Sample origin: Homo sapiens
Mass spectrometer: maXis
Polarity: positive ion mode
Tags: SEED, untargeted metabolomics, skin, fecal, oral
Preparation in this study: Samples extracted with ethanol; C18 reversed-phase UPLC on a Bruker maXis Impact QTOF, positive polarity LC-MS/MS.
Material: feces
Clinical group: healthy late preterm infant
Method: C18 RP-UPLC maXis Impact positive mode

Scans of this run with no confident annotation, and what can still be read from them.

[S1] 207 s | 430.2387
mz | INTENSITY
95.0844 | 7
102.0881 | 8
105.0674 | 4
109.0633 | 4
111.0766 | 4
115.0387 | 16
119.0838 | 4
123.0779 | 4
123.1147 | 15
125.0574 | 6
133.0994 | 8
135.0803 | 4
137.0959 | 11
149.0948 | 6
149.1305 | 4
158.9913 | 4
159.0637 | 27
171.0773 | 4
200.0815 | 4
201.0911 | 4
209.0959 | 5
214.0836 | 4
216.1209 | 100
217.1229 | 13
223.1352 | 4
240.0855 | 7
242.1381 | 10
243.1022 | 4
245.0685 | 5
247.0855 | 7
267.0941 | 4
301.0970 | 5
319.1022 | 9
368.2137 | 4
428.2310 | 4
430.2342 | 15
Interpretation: Ion formula probably C21H36NO8+. A better scan would help confirm this. Estimated probability 0.73.
Possible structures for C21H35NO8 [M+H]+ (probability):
22% COC(=O)CCC(=O)OCCN1C(C)(C)CC(OC(=O)CCC(=O)OC)CC1(C)C
4% CC1(C)CC(OC(=O)CCCC(=O)O)CC(C)(C)N1CCOC(=O)CCCC(=O)O (in silico)
74% not listed
Peaks:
m/z 95.0844 C7H11+
m/z 109.0633 C7H9O+
m/z 115.0387 C5H7O3+
m/z 119.0838 C9H11+
m/z 123.1147 C9H15+
m/z 133.0994 C10H13+
m/z 137.0959 C9H13O+
m/z 149.0948 C10H13O+
m/z 149.1305 C11H17+
m/z 158.9913 C5H3O6+
m/z 159.0637 C7H11O4+
m/z 201.0911 C13H13O2+
m/z 209.0959 C15H13O+
m/z 216.1209 C10H18NO4+
m/z 240.0855 C11H14NO5+ (C10H22O3 lost)
m/z 242.1381 C12H20NO4+ (C9H16O4 lost)

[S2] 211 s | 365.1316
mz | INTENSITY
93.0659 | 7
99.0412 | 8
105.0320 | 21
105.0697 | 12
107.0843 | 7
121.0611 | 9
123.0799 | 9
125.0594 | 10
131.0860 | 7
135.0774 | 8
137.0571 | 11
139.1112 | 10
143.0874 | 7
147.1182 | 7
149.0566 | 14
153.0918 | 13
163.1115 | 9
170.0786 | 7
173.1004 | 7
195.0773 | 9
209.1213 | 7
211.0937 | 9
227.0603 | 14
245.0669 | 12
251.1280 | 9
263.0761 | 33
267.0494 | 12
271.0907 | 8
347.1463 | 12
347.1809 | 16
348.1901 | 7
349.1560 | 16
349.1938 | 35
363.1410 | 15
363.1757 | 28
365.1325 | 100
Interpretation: Ion formula probably C20H22NaO5+. A better scan would help confirm this.

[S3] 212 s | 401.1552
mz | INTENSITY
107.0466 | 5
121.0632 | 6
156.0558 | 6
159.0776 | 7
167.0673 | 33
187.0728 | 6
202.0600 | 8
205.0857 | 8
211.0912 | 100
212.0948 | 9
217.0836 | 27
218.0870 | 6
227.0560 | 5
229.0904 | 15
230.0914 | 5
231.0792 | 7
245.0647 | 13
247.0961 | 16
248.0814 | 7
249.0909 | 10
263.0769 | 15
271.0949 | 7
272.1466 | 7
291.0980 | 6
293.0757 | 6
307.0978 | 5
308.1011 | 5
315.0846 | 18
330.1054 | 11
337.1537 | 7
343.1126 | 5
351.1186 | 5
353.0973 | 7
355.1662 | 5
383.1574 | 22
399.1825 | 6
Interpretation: Ion formula probably C22H25O7+. Some main peaks are unassigned, so the spectrum may be mixed.

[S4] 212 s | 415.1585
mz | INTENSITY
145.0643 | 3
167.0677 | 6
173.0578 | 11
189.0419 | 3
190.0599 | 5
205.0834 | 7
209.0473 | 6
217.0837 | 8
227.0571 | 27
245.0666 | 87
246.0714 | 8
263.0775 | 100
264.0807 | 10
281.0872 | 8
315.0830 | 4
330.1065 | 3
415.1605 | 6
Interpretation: Likely metal adduct ion. Estimated probability 0.81.

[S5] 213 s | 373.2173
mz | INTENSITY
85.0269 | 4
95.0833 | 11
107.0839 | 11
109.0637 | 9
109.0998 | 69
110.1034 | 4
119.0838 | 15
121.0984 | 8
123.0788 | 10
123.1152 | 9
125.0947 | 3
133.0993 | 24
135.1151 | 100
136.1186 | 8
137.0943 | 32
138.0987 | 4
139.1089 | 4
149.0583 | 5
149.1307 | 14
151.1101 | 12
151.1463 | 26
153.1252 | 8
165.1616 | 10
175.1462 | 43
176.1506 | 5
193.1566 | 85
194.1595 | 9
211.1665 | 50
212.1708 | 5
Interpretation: Ion C19H33O7+, likely [M+H]+ of C19H32O7; structure open. Class: Fatty Acyls. Estimated probability 0.98.
Possible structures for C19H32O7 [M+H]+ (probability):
12% CC1=CC(=O)CC(C)(C)C1CCC(C)OC1OC(CO)C(O)C(O)C1O
88% not listed
Peaks:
m/z 85.0269 C4H5O2+
m/z 107.0839 C8H11+
m/z 109.0637 C7H9O+
m/z 109.0998 C8H13+
m/z 119.0838 C9H11+
m/z 123.0788 C8H11O+
m/z 123.1152 C9H15+
m/z 133.0993 C10H13+
m/z 135.1151 C10H15+
m/z 137.0943 C9H13O+
m/z 149.0583 C9H9O2+
m/z 149.1307 C11H17+
m/z 151.1101 C10H15O+
m/z 151.1463 C11H19+
m/z 153.1252 C10H17O+
m/z 165.1616 C12H21+
m/z 175.1462 C13H19+ (C6H14O7 lost)
m/z 193.1566 C13H21O+ (C6H12O6 lost)
m/z 211.1665 C13H23O2+ (C6H10O5 lost)

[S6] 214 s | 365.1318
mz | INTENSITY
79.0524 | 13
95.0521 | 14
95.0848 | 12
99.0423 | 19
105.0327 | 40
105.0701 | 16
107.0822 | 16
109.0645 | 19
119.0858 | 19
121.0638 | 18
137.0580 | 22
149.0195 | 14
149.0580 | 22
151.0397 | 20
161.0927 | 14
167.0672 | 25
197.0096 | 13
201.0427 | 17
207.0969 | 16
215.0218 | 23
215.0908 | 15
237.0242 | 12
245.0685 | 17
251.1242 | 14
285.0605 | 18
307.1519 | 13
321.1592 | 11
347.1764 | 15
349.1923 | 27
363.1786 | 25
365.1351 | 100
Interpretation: [M+Na]+ of C20H22O5; a weak lead is Di(propylene glycol) dibenzoate, CC(COCC(C)OC(=O)c1ccccc1)OC(=O)c1ccccc1 or something close to it. A better scan would help confirm this. Estimated probability 0.52.
Possible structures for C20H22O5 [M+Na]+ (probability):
9% Di(propylene glycol) dibenzoate, CC(COCC(C)OC(=O)c1ccccc1)OC(=O)c1ccccc1
5% 3-(3-benzoyloxypropoxy)propyl benzoate, O=C(OCCCOCCCOC(=O)c1ccccc1)c1ccccc1
3% 2-(2-benzoyloxypropoxy)propyl benzoate, CC(COC(=O)c1ccccc1)OCC(C)OC(=O)c1ccccc1
3% [2-(benzoyloxymethyl)-2-(hydroxymethyl)butyl] benzoate, CCC(CO)(COC(=O)c1ccccc1)COC(=O)c1ccccc1
80% not listed
Peaks:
m/z 105.0701 C8H9+
m/z 109.0645 C7H9O+
m/z 119.0858 C9H11+
m/z 149.0195 C6H6NaO3+
m/z 151.0397 C8H7O3+
m/z 161.0927 C9H14NaO+
m/z 167.0672 C7H12NaO3+ (C13H10O2 lost)
m/z 207.0969 C10H16NaO3+ (C10H6O2 lost)
m/z 365.1351 C20H22NaO5+ (precursor)

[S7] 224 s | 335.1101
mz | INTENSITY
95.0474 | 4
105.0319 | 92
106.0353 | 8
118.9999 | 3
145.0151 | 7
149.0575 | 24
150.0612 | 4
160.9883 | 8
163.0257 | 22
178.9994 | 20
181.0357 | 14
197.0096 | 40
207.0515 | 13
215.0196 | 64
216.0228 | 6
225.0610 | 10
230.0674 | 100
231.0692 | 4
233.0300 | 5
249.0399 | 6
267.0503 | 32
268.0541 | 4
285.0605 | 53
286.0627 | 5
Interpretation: Likely metal adduct ion. Estimated probability 0.52.

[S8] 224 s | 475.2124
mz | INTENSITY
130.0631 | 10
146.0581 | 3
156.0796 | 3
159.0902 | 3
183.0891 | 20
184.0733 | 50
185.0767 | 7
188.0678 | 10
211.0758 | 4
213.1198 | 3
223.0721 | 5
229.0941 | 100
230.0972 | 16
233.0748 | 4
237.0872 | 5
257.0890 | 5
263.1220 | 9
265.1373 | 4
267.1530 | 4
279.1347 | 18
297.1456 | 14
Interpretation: Candidate ion formulas, none certain: C17H35N2O13+ (97% of fragment height). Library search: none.

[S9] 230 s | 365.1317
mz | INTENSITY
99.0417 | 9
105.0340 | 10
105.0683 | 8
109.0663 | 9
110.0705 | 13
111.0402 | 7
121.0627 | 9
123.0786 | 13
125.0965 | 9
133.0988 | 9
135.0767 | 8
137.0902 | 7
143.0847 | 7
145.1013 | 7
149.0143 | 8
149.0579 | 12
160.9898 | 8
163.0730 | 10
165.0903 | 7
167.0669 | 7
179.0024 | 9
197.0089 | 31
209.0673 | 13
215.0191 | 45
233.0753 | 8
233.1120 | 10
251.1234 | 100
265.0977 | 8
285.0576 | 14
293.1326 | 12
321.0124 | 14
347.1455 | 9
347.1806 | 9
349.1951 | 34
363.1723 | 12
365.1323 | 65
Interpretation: Ion formula probably C20H22NaO5+. A better scan would help confirm this.

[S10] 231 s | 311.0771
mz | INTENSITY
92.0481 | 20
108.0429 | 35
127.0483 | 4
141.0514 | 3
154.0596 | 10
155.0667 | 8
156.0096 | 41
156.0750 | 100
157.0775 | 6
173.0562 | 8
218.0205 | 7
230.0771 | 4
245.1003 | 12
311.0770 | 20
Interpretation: [M+H]+ of C12H14N4O4S, probably Sulfadimethoxine, COc1cc(NS(=O)(=O)c2ccc(N)cc2)nc(OC)n1. A better scan would help confirm this. Estimated probability 0.73.
Possible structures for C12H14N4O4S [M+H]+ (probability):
73% Sulfadimethoxine, COc1cc(NS(=O)(=O)c2ccc(N)cc2)nc(OC)n1
8% sulphamoprine, COc1cc(OC)nc(NS(=O)(=O)c2ccc(N)cc2)n1
5% Sulfadoxine, COc1ncnc(NS(=O)(=O)c2ccc(N)cc2)c1OC
14% not listed
Peaks:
m/z 92.0481 C6H6N+ (piece *c1ccc(N)cc1)
m/z 154.0596 C6H8N3O2+ (piece *Nc1cc(OC)nc(OC)n1)
m/z 156.0750 C6H10N3O2+ (piece *Nc1cc(OC)nc(OC)n1)
m/z 173.0562 C6H9N2O4+ (C6H6N2S lost)
m/z 245.1003 C12H13N4O2+ (H2O2S lost)
m/z 311.0770 C12H15N4O4S+ (precursor)

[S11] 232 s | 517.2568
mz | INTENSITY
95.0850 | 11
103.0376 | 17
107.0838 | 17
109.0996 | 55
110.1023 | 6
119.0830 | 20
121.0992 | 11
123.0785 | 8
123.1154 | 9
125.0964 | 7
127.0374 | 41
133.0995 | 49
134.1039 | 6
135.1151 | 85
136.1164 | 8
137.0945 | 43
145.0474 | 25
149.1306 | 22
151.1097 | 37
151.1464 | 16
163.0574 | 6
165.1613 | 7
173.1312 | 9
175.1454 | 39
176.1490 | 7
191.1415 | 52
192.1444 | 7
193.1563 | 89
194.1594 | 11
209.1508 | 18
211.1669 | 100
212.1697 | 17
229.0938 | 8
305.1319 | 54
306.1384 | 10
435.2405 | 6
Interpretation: Ion formula probably C25H39O11+. What was isolated is the M+2 isotope of that ion. Estimated probability 0.64.

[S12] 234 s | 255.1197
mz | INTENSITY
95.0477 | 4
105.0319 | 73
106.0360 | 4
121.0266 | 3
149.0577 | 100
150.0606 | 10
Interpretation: [M+H]+ of C13H18O5, probably 2-[2-(2-hydroxyethoxy)ethoxy]ethyl benzoate, O=C(OCCOCCOCCO)c1ccccc1. Estimated probability 0.79.
Possible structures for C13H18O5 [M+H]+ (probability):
79% 2-[2-(2-hydroxyethoxy)ethoxy]ethyl benzoate, O=C(OCCOCCOCCO)c1ccccc1
21% not listed
Peaks:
m/z 95.0477 C6H7O+ (C7H12O4 lost)
m/z 105.0319 C7H5O+ benzoyl
m/z 149.0577 C9H9O2+ (piece *CCOC(=O)c1ccccc1)

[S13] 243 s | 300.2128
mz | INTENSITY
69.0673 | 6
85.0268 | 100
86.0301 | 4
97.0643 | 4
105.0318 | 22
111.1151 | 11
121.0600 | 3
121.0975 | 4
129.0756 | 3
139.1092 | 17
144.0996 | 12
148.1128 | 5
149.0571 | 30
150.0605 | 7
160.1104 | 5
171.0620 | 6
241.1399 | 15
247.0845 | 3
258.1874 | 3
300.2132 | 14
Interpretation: Neutral losses: C3H9N to 241.1399. Low-mass fragments fit 111.1151 C8H15+. No formula scored well. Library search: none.

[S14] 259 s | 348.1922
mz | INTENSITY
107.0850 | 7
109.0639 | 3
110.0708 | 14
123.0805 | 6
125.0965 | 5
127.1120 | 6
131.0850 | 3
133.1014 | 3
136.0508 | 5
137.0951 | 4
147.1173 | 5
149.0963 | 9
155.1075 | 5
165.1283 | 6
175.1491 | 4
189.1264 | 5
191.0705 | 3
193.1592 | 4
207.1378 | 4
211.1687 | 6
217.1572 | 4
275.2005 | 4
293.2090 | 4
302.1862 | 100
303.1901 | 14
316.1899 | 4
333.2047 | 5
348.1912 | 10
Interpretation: Ion C18H26N3O4+, likely [M+H]+ of C18H25N3O4; structure open. Estimated probability 0.82.
Peaks:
m/z 107.0850 C8H11+
m/z 110.0708 C5H8N3+
m/z 123.0805 C8H11O+
m/z 125.0965 C8H13O+
m/z 127.1120 C8H15O+
m/z 136.0508 C6H6N3O+
m/z 147.1173 C11H15+
m/z 149.0963 C10H13O+ (C8H13N3O3 lost)
m/z 155.1075 C9H15O2+ (C9H11N3O2 lost)
m/z 165.1283 C11H17O+ (C7H9N3O3 lost)
m/z 175.1491 C13H19+ (C5H7N3O4 lost)
m/z 189.1264 C13H17O+ (C5H9N3O3 lost)
m/z 193.1592 C13H21O+ (C5H5N3O3 lost)
m/z 207.1378 C13H19O2+ (C5H7N3O2 lost)
m/z 211.1687 C13H23O2+ (C5H3N3O2 lost)
m/z 302.1862 C17H24N3O2+ (CH2O2 lost)
m/z 348.1912 C18H26N3O4+ (precursor)

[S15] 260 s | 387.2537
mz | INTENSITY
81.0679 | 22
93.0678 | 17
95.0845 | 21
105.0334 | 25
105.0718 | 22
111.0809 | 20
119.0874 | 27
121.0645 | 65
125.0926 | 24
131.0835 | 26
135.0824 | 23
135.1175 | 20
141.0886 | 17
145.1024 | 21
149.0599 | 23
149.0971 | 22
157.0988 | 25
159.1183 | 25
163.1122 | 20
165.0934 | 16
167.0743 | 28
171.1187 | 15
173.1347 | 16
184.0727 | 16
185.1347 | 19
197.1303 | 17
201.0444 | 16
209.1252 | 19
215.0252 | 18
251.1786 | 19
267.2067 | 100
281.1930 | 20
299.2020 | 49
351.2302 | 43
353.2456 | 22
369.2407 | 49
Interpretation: Neutral losses: H2O to 369.2407, 2 H2O to 351.2302. Low-mass fragments fit 135.1175 C10H15+. No formula scored well. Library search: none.

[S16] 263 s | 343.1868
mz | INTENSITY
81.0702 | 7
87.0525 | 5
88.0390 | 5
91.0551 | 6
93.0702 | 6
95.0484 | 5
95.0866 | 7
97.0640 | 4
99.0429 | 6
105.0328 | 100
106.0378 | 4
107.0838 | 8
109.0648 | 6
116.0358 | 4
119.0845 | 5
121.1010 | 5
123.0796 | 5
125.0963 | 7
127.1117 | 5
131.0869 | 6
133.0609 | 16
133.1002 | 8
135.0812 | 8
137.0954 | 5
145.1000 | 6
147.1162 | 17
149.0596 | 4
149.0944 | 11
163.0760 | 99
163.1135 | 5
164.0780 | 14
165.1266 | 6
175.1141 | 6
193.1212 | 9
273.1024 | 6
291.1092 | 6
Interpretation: Low-mass fragments fit 95.0866 C7H11+, 93.0702 C7H9+, 81.0702 C6H9+. Candidate ion formulas, none certain: C16H27N2O6+ (93% of fragment height). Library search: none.
